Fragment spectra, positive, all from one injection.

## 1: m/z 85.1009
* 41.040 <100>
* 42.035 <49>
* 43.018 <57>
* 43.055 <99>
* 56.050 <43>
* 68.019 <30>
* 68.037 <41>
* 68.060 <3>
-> Composition C6H13+; not identified further. Some main peaks are unassigned, so the spectrum may be mixed. Elutes at 29.0 min.

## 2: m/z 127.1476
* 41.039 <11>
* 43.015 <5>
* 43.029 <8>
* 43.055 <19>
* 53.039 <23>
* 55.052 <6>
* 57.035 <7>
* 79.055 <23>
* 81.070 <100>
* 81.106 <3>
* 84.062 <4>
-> Composition C9H19+; not identified further. Some main peaks are unassigned, so the spectrum may be mixed. Elutes at 29.4 min.

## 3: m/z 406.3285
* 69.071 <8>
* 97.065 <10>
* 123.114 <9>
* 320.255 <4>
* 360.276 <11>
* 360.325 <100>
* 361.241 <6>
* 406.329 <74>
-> Precursor loses CH2O2 to 360.325. Formula candidates: C25H44NO3+ 0.57. Top candidate: [M+H]+ of C25H43NO3. If C25H44NO3+: fragments: 360.325 C24H42NO+, 97.065 C6H9O+, 69.071 C5H9+. Elutes at 29.7 min.

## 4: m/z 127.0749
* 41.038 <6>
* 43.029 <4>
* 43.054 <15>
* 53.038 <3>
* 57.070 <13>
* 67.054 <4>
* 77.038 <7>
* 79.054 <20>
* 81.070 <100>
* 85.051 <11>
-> Ion C7H11O2+, likely [M+H]+ of C7H10O2; structure open. Elutes at 30.4 min.
Fragment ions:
  m/z 41.038 C3H5+
  m/z 43.054 C3H7+
  m/z 57.070 C4H9+
  m/z 67.054 C5H7+
  m/z 77.038 C6H5+
  m/z 79.054 C6H7+
  m/z 81.070 C6H9+

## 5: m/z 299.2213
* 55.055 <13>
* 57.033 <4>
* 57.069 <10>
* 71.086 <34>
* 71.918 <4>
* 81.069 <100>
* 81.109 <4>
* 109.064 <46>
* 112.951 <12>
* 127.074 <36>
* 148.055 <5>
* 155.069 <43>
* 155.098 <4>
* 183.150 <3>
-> Ion formula probably C17H31O4+. The call may need more than this one scan. Elutes at 29.9 min.
Fragment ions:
  m/z 55.055 C4H7+
  m/z 57.069 C4H9+
  m/z 71.086 C5H11+
  m/z 81.069 C6H9+
  m/z 109.064 C7H9O+

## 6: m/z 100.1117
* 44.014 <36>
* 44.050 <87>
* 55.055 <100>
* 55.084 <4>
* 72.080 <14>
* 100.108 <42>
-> Ion C6H14N+, likely [M+H]+ of C6H13N; structure open. Elutes at 29.8 min.
Fragment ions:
  m/z 44.050 C2H6N+
  m/z 55.055 C4H7+
  m/z 72.080 C4H10N+

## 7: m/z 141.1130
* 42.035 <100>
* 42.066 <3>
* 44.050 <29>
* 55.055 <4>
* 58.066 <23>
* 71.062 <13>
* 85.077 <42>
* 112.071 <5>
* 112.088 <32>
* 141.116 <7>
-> Ion formula probably C6H13N4+. This ion alone may not settle the call. Elutes at 29.3 min.

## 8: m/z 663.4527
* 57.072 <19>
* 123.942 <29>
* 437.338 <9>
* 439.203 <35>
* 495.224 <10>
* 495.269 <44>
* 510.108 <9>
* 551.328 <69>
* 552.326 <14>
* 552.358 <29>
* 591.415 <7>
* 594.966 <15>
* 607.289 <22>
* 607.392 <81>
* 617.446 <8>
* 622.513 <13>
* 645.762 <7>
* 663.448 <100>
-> Precursor loses C4H8 to 607.392. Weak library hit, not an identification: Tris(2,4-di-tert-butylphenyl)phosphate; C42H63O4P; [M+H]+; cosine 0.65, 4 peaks. Elutes at 30.2 min.

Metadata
Sample origin: Homo sapiens
Instrument: 6545 Q-TOF LC/MS
Sample: blank or medium control
Data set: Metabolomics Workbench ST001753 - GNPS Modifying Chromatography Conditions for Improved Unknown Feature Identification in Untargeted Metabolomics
Keywords: GNPS
